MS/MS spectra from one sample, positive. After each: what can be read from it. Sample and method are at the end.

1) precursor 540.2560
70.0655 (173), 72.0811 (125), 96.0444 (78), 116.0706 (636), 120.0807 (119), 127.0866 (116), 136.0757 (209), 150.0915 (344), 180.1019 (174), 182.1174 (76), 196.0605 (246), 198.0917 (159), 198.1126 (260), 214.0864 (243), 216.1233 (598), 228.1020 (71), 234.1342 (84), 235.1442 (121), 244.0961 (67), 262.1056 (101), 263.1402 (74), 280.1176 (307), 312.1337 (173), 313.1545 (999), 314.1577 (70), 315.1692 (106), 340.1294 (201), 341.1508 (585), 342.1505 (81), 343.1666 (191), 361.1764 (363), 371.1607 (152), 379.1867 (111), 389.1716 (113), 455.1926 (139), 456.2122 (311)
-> C25H38N3O10+; most likely C25H37N3O10 as [M+H]+. No structure assigned. Likely class: Carboxylic acids and derivatives. Observed at 1.1 min.
Peak assignments: 70.0655 = C4H8N+ | 72.0811 = C4H10N+ | 96.0444 = C5H6NO+ | 116.0706 = C5H10NO2+ | 120.0807 = C8H10N+ | 127.0866 = C6H11N2O+ | 136.0757 = C8H10NO+ | 150.0915 = C9H12NO+ | 180.1019 = C10H14NO2+ | 182.1174 = C10H16NO2+ | 196.0605 = C9H10NO4+ | 198.0917 = C13H12NO+ | 198.1126 = C10H16NO3+ | 214.0864 = C13H12NO2+ | 216.1233 = C10H18NO4+ | 228.1020 = C14H14NO2+ | 234.1342 = C10H20NO5+ | 235.1442 = C13H19N2O2+ | 244.0961 = C14H14NO3+ | 263.1402 = C14H19N2O3+ | 280.1176 = C14H18NO5+ | 313.1545 = C18H21N2O3+ | 315.1692 = C18H23N2O3+ | 342.1505 = C11H24N3O9+ | 343.1666 = C19H23N2O4+ | 361.1764 = C19H25N2O5+ | 379.1867 = C19H27N2O6+ | 389.1716 = C20H25N2O6+ | 455.1926 = C22H31O10+ | 456.2122 = C24H30N3O6+
Candidates for C25H37N3O10 [M+H]+, with the chance of each: CC(C)C(NCC(=O)C(O)C(O)C(O)CO)C(=O)NC(Cc1ccc(O)cc1)C(=O)N1CCCC1C(=O)O (in silico) 0.11 | CC(C)C(NC(=O)C(Cc1ccc(O)cc1)NCC(=O)C(O)C(O)C(O)CO)C(=O)N1CCCC1C(=O)O (in silico) 0.06 | not listed 0.83

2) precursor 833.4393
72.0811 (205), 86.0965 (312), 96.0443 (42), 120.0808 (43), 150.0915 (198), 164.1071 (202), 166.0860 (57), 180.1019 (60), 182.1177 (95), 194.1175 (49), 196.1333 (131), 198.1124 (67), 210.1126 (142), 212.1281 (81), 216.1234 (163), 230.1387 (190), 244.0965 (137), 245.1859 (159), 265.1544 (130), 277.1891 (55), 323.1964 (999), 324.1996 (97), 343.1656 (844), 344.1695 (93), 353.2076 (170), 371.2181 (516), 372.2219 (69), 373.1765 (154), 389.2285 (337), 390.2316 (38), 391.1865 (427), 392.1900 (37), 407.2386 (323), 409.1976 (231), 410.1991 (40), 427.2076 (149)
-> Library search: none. No confident formula. Small ions: 164.1071 C10H14NO+, 150.0915 C9H12NO+, 86.0965 C5H12N+, 72.0811 C4H10N+. Commonly read as 86.0965 (leucine or isoleucine immonium), though other structures fit. Observed at 1.1 min.

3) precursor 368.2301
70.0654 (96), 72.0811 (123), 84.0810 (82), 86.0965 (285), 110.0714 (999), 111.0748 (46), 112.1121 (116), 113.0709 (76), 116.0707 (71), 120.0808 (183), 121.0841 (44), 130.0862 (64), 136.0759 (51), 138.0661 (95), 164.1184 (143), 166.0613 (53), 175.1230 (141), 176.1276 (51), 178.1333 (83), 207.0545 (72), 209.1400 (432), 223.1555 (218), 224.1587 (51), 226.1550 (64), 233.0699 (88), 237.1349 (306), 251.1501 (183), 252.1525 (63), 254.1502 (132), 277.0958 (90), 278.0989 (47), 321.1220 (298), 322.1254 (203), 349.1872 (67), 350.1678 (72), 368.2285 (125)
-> Ion formula probably C17H30N5O4+. Observed at 1.1 min.
Peak assignments: 70.0654 = C4H8N+ | 72.0811 = C4H10N+ | 84.0810 = C5H10N+ | 86.0965 = C5H12N+ | 110.0714 = C5H8N3+ | 112.1121 = C7H14N+ | 113.0709 = C5H9N2O+ | 116.0707 = C5H10NO2+ | 120.0808 = C8H10N+ | 130.0862 = C6H12NO2+ | 136.0759 = C8H10NO+ | 138.0661 = C6H8N3O+ | 164.1184 = C9H14N3+ | 166.0613 = C7H8N3O2+ | 175.1230 = C11H15N2+ | 178.1333 = C10H16N3+ | 209.1400 = C10H17N4O+ | 223.1555 = C11H19N4O+ | 226.1550 = C11H20N3O2+ | 237.1349 = C11H17N4O2+ | 251.1501 = C12H19N4O2+ | 254.1502 = C12H20N3O3+ | 368.2285 = precursor
Candidates for C17H29N5O4 [M+H]+, with the chance of each: CC(C)CC(NC(=O)C(Cc1cnc[nH]1)NC(=O)C(N)C(C)C)C(=O)O 0.10 | CC(C)CC(N)C(=O)NC(Cc1cnc[nH]1)C(=O)NC(C(=O)O)C(C)C 0.09 | CCC(C)C(N)C(=O)NC(Cc1cnc[nH]1)C(=O)NC(C(=O)O)C(C)C 0.06 | not listed 0.75

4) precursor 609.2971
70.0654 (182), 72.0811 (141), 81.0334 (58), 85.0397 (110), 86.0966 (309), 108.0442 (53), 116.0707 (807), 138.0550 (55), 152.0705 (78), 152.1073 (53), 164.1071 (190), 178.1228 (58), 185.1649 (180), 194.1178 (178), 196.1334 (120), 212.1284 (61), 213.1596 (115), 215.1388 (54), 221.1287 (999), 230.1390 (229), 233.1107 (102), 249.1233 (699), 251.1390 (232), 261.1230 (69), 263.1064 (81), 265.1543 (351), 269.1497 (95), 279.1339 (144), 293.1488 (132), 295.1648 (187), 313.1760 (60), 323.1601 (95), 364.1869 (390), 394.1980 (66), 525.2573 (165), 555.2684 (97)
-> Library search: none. No confident formula. Small ions: 164.1071 C10H14NO+, 152.1073 C9H14NO+, 152.0705 C8H10NO2+, 138.0550 C7H8NO2+, 116.0707 C5H10NO2+, 86.0966 C5H12N+, 85.0397 C3H5N2O+, 81.0334 C5H5O+, 72.0811 C4H10N+, 70.0654 C4H8N+. Commonly read as 86.0966 (leucine or isoleucine immonium), 70.0654 (proline immonium), though other structures fit. Observed at 1.1 min.

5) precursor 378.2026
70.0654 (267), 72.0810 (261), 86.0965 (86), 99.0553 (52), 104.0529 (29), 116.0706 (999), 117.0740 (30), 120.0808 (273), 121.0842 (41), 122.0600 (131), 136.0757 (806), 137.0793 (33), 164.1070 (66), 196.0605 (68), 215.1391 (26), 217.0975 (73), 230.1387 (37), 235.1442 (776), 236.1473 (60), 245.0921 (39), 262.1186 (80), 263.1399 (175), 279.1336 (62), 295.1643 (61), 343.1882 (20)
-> [M+H]+ of C19H27N3O5; a weak lead is Tyr-Val-Pro, CC(C)C(NC(=O)C(N)Cc1ccc(O)cc1)C(=O)N1CCCC1C(=O)O or something close to it. Likely class: Carboxylic acids and derivatives. Observed at 1.1 min.
Peak assignments: 70.0654 = C4H8N+ | 72.0810 = C4H10N+ | 86.0965 = C5H12N+ | 99.0553 = C4H7N2O+ | 116.0706 = C5H10NO2+ | 120.0808 = C8H10N+ | 122.0600 = C7H8NO+ | 136.0757 = C8H10NO+ | 164.1070 = C10H14NO+ | 196.0605 = C9H10NO4+ | 217.0975 = C12H13N2O2+ | 235.1442 = C13H19N2O2+ | 262.1186 = C13H16N3O3+ | 263.1399 = C14H19N2O3+ | 279.1336 = C14H19N2O4+ | 295.1643 = C15H23N2O4+
Candidates for C19H27N3O5 [M+H]+, with the chance of each: Val-Tyr-Pro, CC(C)C(N)C(=O)NC(Cc1ccc(O)cc1)C(=O)N1CCCC1C(=O)O 0.27 | Tyr-Val-Pro, CC(C)C(NC(=O)C(N)Cc1ccc(O)cc1)C(=O)N1CCCC1C(=O)O 0.20 | not listed 0.53

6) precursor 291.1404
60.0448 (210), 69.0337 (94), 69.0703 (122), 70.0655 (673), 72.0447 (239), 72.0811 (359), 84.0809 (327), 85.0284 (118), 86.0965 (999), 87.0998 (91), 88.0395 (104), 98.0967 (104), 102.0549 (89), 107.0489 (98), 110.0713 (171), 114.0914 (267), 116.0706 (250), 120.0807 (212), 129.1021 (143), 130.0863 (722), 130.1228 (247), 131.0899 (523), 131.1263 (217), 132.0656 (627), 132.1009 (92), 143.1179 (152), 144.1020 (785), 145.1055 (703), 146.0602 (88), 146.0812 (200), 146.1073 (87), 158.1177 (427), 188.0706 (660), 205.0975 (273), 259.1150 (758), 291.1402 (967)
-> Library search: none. Tentative formulas, best first: C9H19N6O5+ (75% of fragment height). Mass differences fit CH4O to 259.1150. Small ions: 110.0713 C5H8N3+, 88.0395 C3H6NO2+, 86.0965 C5H12N+, 85.0284 C4H5O2+, 84.0809 C5H10N+, 72.0811 C4H10N+, 72.0447 C3H6NO+, 70.0655 C4H8N+, 69.0703 C5H9+, 69.0337 C4H5O+, 60.0448 C2H6NO+. Commonly read as 110.0713 (histidine immonium), 86.0965 (leucine or isoleucine immonium), 84.0809 (lysine or pipecolate immonium), though other structures fit. Observed at 1.1 min.

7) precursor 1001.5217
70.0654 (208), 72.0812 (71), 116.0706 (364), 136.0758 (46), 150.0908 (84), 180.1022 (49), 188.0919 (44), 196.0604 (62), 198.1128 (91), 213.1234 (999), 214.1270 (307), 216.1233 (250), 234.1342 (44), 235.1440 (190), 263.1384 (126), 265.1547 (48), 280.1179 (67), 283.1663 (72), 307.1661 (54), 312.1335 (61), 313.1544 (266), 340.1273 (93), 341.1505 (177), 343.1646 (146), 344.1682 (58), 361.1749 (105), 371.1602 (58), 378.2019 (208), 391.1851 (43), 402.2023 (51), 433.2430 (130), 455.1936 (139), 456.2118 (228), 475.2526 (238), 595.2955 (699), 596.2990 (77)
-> Ion formula probably C44H78N6NaO18+. Another ion of the same compound would help confirm this. Observed at 1.2 min.
Peak assignments: 70.0654 = C4H8N+ | 72.0812 = C4H10N+ | 116.0706 = C5H10NO2+ | 136.0758 = C8H10NO+ | 150.0908 = C9H12NO+ | 180.1022 = C10H14NO2+ | 188.0919 = C8H14NO4+ | 196.0604 = C9H10NO4+ | 198.1128 = C10H16NO3+ | 213.1234 = C10H17N2O3+ | 235.1440 = C13H19N2O2+ | 263.1384 = C14H19N2O3+ | 265.1547 = C14H21N2O3+ | 312.1335 = C17H18N3O3+ | 313.1544 = C18H21N2O3+ | 340.1273 = C16H19N3NaO4+ | 378.2019 = C19H28N3O5+

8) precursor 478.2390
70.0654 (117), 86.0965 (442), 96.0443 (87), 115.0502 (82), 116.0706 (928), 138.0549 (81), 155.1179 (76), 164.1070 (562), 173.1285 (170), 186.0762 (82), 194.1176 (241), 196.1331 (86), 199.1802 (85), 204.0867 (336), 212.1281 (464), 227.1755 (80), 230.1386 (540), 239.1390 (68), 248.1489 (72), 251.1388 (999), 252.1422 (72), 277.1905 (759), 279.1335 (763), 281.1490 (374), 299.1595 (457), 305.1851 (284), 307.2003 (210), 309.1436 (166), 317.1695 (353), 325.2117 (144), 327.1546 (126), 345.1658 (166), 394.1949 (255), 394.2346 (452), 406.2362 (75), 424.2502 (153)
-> C20H36N3O10+; most likely C20H35N3O10 as [M+H]+. No structure assigned. Observed at 1.2 min.
Peak assignments: 70.0654 = C4H8N+ | 86.0965 = C5H12N+ | 96.0443 = C5H6NO+ | 115.0502 = C4H7N2O2+ | 116.0706 = C5H10NO2+ | 138.0549 = C7H8NO2+ | 155.1179 = C8H15N2O+ | 164.1070 = C10H14NO+ | 173.1285 = C8H17N2O2+ | 186.0762 = C8H12NO4+ | 194.1176 = C11H16NO2+ | 196.1331 = C11H18NO2+ | 199.1802 = C11H23N2O+ | 204.0867 = C8H14NO5+ | 212.1281 = C11H18NO3+ | 227.1755 = C12H23N2O2+ | 230.1386 = C11H20NO4+ | 239.1390 = C12H19N2O3+ | 248.1489 = C11H22NO5+ | 251.1388 = C13H19N2O3+ | 277.1905 = C16H25N2O2+ | 281.1490 = C14H21N2O4+ | 299.1595 = C14H23N2O5+ | 305.1851 = C17H25N2O3+ | 307.2003 = C17H27N2O3+ | 317.1695 = C14H25N2O6+ | 325.2117 = C17H29N2O4+ | 327.1546 = C15H23N2O6+ | 345.1658 = C15H25N2O7+
Candidates for C20H35N3O10 [M+H]+, with the chance of each: CC(C)CC(NC(=O)C(CO)NCC(=O)C(O)C(O)C(O)CO)C(=O)N1CCCC1C(=O)O (in silico) 0.07 | CCC(C)C(NC(=O)C(CO)NCC(=O)C(O)C(O)C(O)CO)C(=O)N1CCCC1C(=O)O (in silico) 0.03 | not listed 0.90

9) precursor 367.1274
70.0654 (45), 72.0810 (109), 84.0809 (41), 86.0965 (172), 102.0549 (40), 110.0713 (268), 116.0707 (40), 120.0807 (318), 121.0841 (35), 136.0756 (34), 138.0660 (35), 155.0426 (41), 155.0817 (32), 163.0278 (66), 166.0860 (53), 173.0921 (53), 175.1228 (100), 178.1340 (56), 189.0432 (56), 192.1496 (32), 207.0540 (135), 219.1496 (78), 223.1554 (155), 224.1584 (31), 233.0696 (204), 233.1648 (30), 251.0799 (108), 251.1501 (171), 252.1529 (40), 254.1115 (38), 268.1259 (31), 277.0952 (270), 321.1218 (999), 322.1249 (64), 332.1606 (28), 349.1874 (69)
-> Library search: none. Tentative formulas, best first: C12H23N4O7S+ (90% of fragment height). Mass differences fit CH2O2 to 321.1218. Small ions: 173.0921 C7H13N2O3+, 120.0807 C8H10N+, 110.0713 C5H8N3+, 86.0965 C5H12N+, 72.0810 C4H10N+. Commonly read as 120.0807 (phenylalanine immonium), 110.0713 (histidine immonium), 86.0965 (leucine or isoleucine immonium), though other structures fit. Observed at 1.2 min.

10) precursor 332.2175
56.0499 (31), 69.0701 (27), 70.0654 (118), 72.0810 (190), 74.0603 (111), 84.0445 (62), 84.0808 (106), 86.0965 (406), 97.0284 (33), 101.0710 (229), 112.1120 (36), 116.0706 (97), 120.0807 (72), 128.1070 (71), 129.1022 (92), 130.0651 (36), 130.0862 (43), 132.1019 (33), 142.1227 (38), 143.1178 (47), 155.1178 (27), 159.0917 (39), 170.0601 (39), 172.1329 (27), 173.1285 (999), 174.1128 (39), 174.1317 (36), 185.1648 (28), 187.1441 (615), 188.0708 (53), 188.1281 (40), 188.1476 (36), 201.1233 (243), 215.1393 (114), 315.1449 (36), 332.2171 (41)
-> C15H30N3O5+; most likely C15H29N3O5 as [M+H]+. No structure assigned. Observed at 1.2 min.
Peak assignments: 70.0654 = C4H8N+ | 72.0810 = C4H10N+ | 74.0603 = C3H8NO+ | 84.0445 = C4H6NO+ | 84.0808 = C5H10N+ | 86.0965 = C5H12N+ | 101.0710 = C4H9N2O+ | 116.0706 = C5H10NO2+ | 120.0807 = C8H10N+ | 128.1070 = C7H14NO+ | 129.1022 = C6H13N2O+ | 130.0862 = C6H12NO2+ | 143.1178 = C7H15N2O+ | 173.1285 = C8H17N2O2+ | 187.1441 = C9H19N2O2+ | 201.1233 = C9H17N2O3+ | 215.1393 = C10H19N2O3+ | 332.2171 = precursor
Candidates for C15H29N3O5 [M+H]+, with the chance of each: Thr-Val-Leu, CC(C)CC(NC(=O)C(NC(=O)C(N)C(C)O)C(C)C)C(=O)O 0.20 | Thr-Val-Ile, CCC(C)C(NC(=O)C(NC(=O)C(N)C(C)O)C(C)C)C(=O)O 0.14 | not listed 0.66

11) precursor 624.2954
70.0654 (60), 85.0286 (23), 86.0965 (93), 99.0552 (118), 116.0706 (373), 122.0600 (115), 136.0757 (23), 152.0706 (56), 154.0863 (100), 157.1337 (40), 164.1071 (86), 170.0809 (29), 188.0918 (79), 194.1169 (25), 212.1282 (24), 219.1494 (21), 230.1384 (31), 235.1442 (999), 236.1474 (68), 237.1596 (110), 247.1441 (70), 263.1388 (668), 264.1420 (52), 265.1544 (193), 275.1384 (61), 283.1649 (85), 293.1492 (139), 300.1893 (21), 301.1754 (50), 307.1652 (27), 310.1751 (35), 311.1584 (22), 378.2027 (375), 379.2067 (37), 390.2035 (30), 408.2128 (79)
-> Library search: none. No confident formula. Small ions: 164.1071 C10H14NO+, 154.0863 C8H12NO2+, 152.0706 C8H10NO2+, 122.0600 C7H8NO+, 116.0706 C5H10NO2+, 99.0552 C4H7N2O+, 86.0965 C5H12N+, 70.0654 C4H8N+. Observed at 1.2 min.

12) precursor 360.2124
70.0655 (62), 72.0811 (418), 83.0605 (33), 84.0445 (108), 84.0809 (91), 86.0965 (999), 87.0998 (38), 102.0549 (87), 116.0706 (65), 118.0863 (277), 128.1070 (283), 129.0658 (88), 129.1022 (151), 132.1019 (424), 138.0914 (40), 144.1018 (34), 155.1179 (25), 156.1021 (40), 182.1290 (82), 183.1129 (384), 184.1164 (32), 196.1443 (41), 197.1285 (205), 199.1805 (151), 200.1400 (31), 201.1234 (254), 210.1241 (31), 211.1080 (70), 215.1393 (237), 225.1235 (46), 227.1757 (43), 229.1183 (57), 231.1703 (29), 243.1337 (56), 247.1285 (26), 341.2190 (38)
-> [M+H]+ of C16H29N3O6; a weak lead is Glu-Val-Ile, CCC(C)C(NC(=O)C(NC(=O)C(N)CCC(=O)O)C(C)C)C(=O)O or something close to it. Observed at 1.2 min.
Peak assignments: 70.0655 = C4H8N+ | 72.0811 = C4H10N+ | 84.0445 = C4H6NO+ | 84.0809 = C5H10N+ | 86.0965 = C5H12N+ | 102.0549 = C4H8NO2+ | 116.0706 = C5H10NO2+ | 118.0863 = C5H12NO2+ | 128.1070 = C7H14NO+ | 129.0658 = C5H9N2O2+ | 129.1022 = C6H13N2O+ | 132.1019 = C6H14NO2+ | 138.0914 = C8H12NO+ | 182.1290 = C9H16N3O+ | 183.1129 = C9H15N2O2+ | 196.1443 = C10H18N3O+ | 197.1285 = C10H17N2O2+ | 199.1805 = C11H23N2O+ | 201.1234 = C9H17N2O3+ | 211.1080 = C10H15N2O3+ | 215.1393 = C10H19N2O3+ | 225.1235 = C11H17N2O3+ | 227.1757 = C12H23N2O2+ | 229.1183 = C10H17N2O4+ | 243.1337 = C11H19N2O4+
Candidates for C16H29N3O6 [M+H]+, with the chance of each: Glu-Val-Ile, CCC(C)C(NC(=O)C(NC(=O)C(N)CCC(=O)O)C(C)C)C(=O)O 0.25 | Glu-Val-Leu, CC(C)CC(NC(=O)C(NC(=O)C(N)CCC(=O)O)C(C)C)C(=O)O 0.13 | not listed 0.62

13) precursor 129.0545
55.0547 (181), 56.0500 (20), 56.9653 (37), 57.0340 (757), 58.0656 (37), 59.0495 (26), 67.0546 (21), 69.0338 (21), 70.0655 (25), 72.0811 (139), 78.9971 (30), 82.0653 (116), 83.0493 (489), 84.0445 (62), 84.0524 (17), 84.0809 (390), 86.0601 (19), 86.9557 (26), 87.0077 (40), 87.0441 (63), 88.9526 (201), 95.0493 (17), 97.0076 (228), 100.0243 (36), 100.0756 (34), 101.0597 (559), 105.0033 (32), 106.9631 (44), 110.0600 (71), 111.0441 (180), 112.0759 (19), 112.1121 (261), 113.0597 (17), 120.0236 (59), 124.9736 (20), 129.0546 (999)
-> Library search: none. No confident formula. Mass differences fit H2O to 111.0441, CO to 101.0597, CH2O2 to 83.0493, C2H2O3 to 55.0547. Small ions: 111.0441 C6H7O2+, 101.0597 C5H9O2+, 87.0441 C4H7O2+, 87.0077 C3H3O3+, 84.0445 C4H6NO+, 83.0493 C5H7O+, 57.0340 C3H5O+, 55.0547 C4H7+. Observed at 1.2 min.

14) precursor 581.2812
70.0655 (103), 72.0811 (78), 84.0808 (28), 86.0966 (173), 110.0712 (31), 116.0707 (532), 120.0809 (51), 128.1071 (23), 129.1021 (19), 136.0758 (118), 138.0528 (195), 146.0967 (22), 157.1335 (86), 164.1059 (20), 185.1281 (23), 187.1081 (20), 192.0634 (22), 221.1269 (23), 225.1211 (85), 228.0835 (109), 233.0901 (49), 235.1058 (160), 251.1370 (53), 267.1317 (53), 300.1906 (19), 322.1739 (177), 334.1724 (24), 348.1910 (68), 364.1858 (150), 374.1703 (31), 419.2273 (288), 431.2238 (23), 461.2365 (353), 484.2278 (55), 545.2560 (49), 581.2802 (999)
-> C25H42N4NaO10+; most likely C25H42N4O10 as [M+Na]+. No structure assigned. Observed at 1.2 min.
Peak assignments: 70.0655 = C4H8N+ | 72.0811 = C4H10N+ | 84.0808 = C5H10N+ | 86.0966 = C5H12N+ | 110.0712 = C5H8N3+ | 116.0707 = C5H10NO2+ | 120.0809 = C8H10N+ | 128.1071 = C7H14NO+ | 136.0758 = C8H10NO+ | 138.0528 = C5H9NNaO2+ | 146.0967 = C10H12N+ | 157.1335 = C8H17N2O+ | 185.1281 = C9H17N2O2+ | 192.0634 = C8H11NNaO3+ | 221.1269 = C10H18N2NaO2+ | 225.1211 = C9H18N2NaO3+ | 233.0901 = C10H14N2NaO3+ | 235.1058 = C10H16N2NaO3+ | 251.1370 = C11H20N2NaO3+ | 267.1317 = C11H20N2NaO4+ | 322.1739 = C14H25N3NaO4+ | 334.1724 = C15H25N3NaO4+ | 581.2802 = precursor

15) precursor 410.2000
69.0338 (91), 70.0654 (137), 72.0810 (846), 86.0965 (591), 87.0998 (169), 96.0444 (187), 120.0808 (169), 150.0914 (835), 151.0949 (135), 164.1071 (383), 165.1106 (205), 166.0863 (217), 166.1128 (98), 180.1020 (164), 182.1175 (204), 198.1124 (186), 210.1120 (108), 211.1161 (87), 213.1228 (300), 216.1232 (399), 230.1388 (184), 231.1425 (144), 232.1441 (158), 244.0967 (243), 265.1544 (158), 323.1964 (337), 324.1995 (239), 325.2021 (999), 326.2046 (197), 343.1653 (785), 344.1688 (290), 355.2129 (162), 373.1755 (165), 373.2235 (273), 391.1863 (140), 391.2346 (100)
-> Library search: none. No confident formula. Mass differences fit C3H2O3 to 324.1995. Small ions: 164.1071 C10H14NO+, 150.0914 C9H12NO+, 120.0808 C8H10N+, 96.0444 C5H6NO+, 86.0965 C5H12N+, 72.0810 C4H10N+, 70.0654 C4H8N+, 69.0338 C4H5O+. Commonly read as 120.0808 (phenylalanine immonium), 86.0965 (leucine or isoleucine immonium), though other structures fit. Observed at 1.2 min.

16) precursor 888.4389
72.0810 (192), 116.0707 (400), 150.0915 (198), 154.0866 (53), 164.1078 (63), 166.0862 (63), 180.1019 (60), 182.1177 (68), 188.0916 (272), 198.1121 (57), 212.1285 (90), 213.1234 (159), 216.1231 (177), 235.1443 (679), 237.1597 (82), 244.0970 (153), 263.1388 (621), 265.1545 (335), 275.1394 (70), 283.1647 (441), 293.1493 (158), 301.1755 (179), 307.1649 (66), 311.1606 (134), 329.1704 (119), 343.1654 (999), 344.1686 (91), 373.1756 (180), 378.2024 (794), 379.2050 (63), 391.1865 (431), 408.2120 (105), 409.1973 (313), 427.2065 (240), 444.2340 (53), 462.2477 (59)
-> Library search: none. No confident formula. Small ions: 164.1078 C10H14NO+, 154.0866 C8H12NO2+, 150.0915 C9H12NO+, 116.0707 C5H10NO2+, 72.0810 C4H10N+. Observed at 1.2 min.

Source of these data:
Source: Homo sapiens
Acquired on: Q Exactive
Study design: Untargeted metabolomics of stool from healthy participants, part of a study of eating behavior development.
This injection: material: stool; clinical group: healthy; method: C18 RP-UHPLC, Q Exactive, positive mode; extract: ethanol-water (9:1)
Title: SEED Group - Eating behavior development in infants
